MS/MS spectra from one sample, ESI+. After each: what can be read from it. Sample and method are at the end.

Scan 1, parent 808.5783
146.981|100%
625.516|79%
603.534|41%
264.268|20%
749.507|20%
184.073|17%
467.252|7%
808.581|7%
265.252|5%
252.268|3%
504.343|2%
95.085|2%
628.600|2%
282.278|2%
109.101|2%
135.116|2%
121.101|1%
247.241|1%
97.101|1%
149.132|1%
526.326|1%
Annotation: Best ion formula, uncertain: C44H84NNaO8P+. A better scan would help confirm this. It comes off at 3293 s.
Peak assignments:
- 808.581 C44H84NNaO8P+ precursor
- 749.507 C41H75NaO8P+
- 603.534 C39H71O4+
- 467.252 C23H41NaO6P+
- 265.252 C18H33O+
- 264.268 C18H34N+
- 146.981 C2H5NaO4P+

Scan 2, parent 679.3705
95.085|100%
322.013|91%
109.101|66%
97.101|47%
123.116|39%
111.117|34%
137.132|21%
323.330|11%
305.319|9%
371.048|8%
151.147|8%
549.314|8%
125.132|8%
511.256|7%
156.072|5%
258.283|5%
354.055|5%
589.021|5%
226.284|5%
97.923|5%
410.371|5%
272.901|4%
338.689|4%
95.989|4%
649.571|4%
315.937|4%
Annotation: By mass alone: 151.147 C11H19+, 137.132 C10H17+, 125.132 C9H17+, 123.116 C9H15+, 111.117 C8H15+, 109.101 C8H13+, 97.101 C7H13+, 95.085 C7H11+. Formula candidates: C42H51N2O6+ (87% of fragment height). It comes off at 3301 s.

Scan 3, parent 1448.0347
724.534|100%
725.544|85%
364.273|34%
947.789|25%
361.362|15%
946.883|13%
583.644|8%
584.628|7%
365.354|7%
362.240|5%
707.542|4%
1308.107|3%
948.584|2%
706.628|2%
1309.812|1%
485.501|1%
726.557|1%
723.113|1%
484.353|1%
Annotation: Best ion formula, uncertain: C82H149N2O14P2+. Another ion of the same compound would help confirm this. Much of the strong signal is not assigned to this ion. It comes off at 3286 s.

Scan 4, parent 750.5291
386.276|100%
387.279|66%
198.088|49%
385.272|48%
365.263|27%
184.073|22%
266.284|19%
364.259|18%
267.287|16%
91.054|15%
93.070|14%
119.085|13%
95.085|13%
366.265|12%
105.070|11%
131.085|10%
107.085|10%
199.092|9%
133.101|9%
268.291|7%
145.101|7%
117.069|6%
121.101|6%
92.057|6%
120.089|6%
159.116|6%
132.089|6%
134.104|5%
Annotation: By mass alone: 159.116 C12H15+, 145.101 C11H13+, 133.101 C10H13+, 131.085 C10H11+, 121.101 C9H13+, 119.085 C9H11+, 117.069 C9H9+, 107.085 C8H11+, 105.070 C8H9+, 95.085 C7H11+, 93.070 C7H9+, 91.054 C7H7+. Commonly read as 91.054 (benzyl or tropylium), though other structures fit. It comes off at 3238 s.

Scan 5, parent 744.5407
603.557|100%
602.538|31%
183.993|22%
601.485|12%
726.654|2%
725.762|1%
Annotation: Best ion formula, uncertain: C41H77NO8P+. The selected precursor is its M+2 isotope peak. It comes off at 3223 s.

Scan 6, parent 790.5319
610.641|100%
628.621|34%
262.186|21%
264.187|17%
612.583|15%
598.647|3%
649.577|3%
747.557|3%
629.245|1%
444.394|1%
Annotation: Composition C45H77NO8P+; not identified further. A better scan would help confirm this. Much of the strong signal is not assigned to this ion. It comes off at 3198 s.

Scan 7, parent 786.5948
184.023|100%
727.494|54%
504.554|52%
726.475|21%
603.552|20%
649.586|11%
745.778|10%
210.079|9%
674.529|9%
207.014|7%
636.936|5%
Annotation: Best ion formula, uncertain: C44H85NO8P+. A better scan would help confirm this. It comes off at 3274 s.

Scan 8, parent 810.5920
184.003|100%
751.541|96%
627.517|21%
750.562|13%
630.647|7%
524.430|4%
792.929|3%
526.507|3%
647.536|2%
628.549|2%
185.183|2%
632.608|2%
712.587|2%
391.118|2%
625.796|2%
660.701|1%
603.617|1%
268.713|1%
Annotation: Best ion formula, uncertain: C46H85NO8P+. A better scan would help confirm this. It comes off at 3303 s.

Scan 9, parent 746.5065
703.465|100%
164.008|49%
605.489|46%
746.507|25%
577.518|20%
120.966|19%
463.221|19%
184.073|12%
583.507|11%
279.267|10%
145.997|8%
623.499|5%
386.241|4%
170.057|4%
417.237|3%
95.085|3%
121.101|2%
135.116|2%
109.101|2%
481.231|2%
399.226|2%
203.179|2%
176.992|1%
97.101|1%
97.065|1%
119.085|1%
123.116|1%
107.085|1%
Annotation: Best ion formula, uncertain: C41H74NNaO7P+. Class: Glycerophospholipids. A better scan would help confirm this. It comes off at 3295 s.
Peak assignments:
- 746.507 C41H74NNaO7P+ precursor
- 703.465 C39H69NaO7P+
- 463.221 C23H37NaO6P+
- 386.241 C18H38NNaO4P+
- 279.267 C19H35O+
- 164.008 C2H8NNaO4P+
- 145.997 C2H6NNaO3P+

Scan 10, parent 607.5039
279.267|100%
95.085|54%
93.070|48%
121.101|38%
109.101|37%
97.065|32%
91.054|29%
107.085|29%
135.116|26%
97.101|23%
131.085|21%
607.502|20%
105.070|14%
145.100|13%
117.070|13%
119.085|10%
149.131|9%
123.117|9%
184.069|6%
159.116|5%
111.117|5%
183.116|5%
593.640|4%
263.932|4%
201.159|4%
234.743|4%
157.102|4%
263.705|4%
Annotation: Best ion formula, uncertain: C41H67O3+. It comes off at 3247 s.
Peak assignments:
- 607.502 C41H67O3+ precursor
- 279.267 C19H35O+
- 183.116 C14H15+
- 159.116 C12H15+
- 157.102 C12H13+
- 149.131 C11H17+
- 145.100 C11H13+
- 135.116 C10H15+
- 131.085 C10H11+
- 123.117 C9H15+
- 121.101 C9H13+
- 119.085 C9H11+
- 117.070 C9H9+
- 111.117 C8H15+
- 109.101 C8H13+
- 107.085 C8H11+
- 105.070 C8H9+
- 97.101 C7H13+
- 97.065 C6H9O+
- 95.085 C7H11+
- 93.070 C7H9+
- 91.054 C7H7+

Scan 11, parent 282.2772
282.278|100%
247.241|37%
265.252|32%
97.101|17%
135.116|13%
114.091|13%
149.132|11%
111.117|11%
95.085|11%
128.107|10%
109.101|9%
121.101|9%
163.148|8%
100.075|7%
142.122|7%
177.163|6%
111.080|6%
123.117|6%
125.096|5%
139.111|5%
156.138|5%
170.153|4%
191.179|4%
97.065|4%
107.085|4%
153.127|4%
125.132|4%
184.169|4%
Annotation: Tentatively the lipid FA 18:1 amide (C18H35NO, [M+H]+). It comes off at 3243 s.
Peak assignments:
- 282.278 C18H36NO+ precursor
- 265.252 C18H33O+
- 247.241 C18H31+
- 184.169 C11H22NO+
- 170.153 C10H20NO+
- 156.138 C9H18NO+
- 153.127 C10H17O+
- 149.132 C11H17+
- 142.122 C8H16NO+
- 139.111 C9H15O+
- 135.116 C10H15+
- 128.107 C7H14NO+
- 125.132 C9H17+
- 125.096 C8H13O+
- 123.117 C9H15+
- 121.101 C9H13+
- 114.091 C6H12NO+
- 111.117 C8H15+
- 111.080 C7H11O+
- 109.101 C8H13+
- 107.085 C8H11+
- 100.075 C5H10NO+
- 97.101 C7H13+
- 97.065 C6H9O+
- 95.085 C7H11+

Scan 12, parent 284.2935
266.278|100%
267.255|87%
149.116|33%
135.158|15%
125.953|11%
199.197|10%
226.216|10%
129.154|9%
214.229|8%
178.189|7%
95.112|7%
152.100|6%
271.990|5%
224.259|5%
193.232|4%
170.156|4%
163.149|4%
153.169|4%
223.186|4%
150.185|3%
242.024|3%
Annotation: Composition C18H38NO+; not identified further. It comes off at 3207 s.

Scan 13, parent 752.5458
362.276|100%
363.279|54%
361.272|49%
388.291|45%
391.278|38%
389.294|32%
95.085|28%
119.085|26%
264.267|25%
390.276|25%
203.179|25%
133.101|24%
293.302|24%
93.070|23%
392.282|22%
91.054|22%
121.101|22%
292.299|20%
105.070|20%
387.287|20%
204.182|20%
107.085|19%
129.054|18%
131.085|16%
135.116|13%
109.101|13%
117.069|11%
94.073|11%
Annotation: Best ion formula, uncertain: C43H77NO7P+. The selected precursor is its M+2 isotope peak. It comes off at 3301 s.

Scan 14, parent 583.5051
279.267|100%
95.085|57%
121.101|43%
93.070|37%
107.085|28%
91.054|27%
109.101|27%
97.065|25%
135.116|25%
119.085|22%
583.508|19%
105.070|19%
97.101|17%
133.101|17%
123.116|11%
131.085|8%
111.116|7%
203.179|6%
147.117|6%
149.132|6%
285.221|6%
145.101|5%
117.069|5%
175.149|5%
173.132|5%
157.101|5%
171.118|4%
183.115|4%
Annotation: Best ion formula, uncertain: C39H67O3+. It comes off at 3289 s.
Peak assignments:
- 583.508 C39H67O3+ precursor
- 285.221 C20H29O+
- 279.267 C19H35O+
- 203.179 C15H23+
- 175.149 C13H19+
- 173.132 C13H17+
- 157.101 C12H13+
- 149.132 C11H17+
- 147.117 C11H15+
- 145.101 C11H13+
- 135.116 C10H15+
- 133.101 C10H13+
- 131.085 C10H11+
- 123.116 C9H15+
- 121.101 C9H13+
- 119.085 C9H11+
- 117.069 C9H9+
- 111.116 C8H15+
- 109.101 C8H13+
- 107.085 C8H11+
- 105.070 C8H9+
- 97.101 C7H13+
- 97.065 C6H9O+
- 95.085 C7H11+
- 93.070 C7H9+
- 91.054 C7H7+

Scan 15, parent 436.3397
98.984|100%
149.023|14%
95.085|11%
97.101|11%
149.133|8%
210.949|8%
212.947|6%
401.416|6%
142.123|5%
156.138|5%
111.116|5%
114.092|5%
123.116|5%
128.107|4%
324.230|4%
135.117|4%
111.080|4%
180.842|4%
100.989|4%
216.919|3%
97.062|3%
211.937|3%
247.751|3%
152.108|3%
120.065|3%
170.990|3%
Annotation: Best ion formula, uncertain: C26H46NO4+. It comes off at 3223 s.

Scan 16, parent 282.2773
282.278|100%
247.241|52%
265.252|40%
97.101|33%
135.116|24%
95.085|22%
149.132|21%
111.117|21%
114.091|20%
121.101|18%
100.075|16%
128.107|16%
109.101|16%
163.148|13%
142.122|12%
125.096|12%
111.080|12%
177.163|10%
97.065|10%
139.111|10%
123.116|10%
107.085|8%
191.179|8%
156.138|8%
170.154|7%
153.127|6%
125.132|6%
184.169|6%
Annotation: Tentatively the lipid FA 18:1 amide (C18H35NO, [M+H]+). It comes off at 3305 s.
Peak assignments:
- 282.278 C18H36NO+ precursor
- 265.252 C18H33O+
- 247.241 C18H31+
- 184.169 C11H22NO+
- 170.154 C10H20NO+
- 156.138 C9H18NO+
- 153.127 C10H17O+
- 149.132 C11H17+
- 142.122 C8H16NO+
- 139.111 C9H15O+
- 135.116 C10H15+
- 128.107 C7H14NO+
- 125.132 C9H17+
- 125.096 C8H13O+
- 123.116 C9H15+
- 121.101 C9H13+
- 114.091 C6H12NO+
- 111.117 C8H15+
- 111.080 C7H11O+
- 109.101 C8H13+
- 107.085 C8H11+
- 100.075 C5H10NO+
- 97.101 C7H13+
- 97.065 C6H9O+
- 95.085 C7H11+

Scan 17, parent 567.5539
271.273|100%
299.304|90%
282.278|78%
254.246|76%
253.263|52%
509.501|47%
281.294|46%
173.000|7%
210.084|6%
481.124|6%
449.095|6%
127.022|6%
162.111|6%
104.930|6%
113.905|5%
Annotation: Formula candidates: C34H71N4O2+ (78% of fragment height). It comes off at 3220 s.

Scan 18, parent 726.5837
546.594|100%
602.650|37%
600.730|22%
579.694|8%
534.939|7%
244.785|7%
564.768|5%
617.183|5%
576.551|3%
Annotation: Tentatively the lipid HexCer 36:1;O3 (C42H81NO9, [M+H-H2O]+). It comes off at 3271 s.
Peak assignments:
- 546.594 C38H76N+

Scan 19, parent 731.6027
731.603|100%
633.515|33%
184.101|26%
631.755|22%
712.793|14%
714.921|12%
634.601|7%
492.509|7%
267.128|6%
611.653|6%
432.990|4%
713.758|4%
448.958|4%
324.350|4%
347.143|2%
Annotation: Best ion formula, uncertain: C41H84N2O6P+. A better scan would help confirm this. It comes off at 3294 s.

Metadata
Organism: Mus musculus
Instrument: LTQ Orbitrap Velos
Time: 4 days
Extract: MPLEx chloroform/methanol, lipid phase
Treatment: mock (PBS)
Method: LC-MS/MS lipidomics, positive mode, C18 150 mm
Strain: C57BL/6J
Material: brain cortex
Study: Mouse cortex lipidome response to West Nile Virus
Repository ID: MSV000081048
